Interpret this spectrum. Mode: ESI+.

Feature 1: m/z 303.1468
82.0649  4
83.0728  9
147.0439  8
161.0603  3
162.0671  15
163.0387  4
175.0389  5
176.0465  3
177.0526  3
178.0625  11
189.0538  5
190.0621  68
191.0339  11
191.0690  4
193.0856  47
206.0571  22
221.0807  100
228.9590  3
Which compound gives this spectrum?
Probably not a sample metabolite as such: calcium adduct ion, CaC11H25N3O4+. (p = 0.56). Observed at 9.0 min.

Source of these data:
Source: Piper
Acquired on: Orbitrap ID-X
Preparation in this study: Leaf tissue extracted with ethanol/water (75:25); LC-HRMS on Orbitrap ID-X, dd-MS2 acquisition, 1 uL injection.
This injection: material: leaf; extract: ethanol/water 75:25; method: LC-HRMS Orbitrap ID-X, dd-MS2, 1 uL injection
Study: Piper Plants LC-HRMS Screening
Accession: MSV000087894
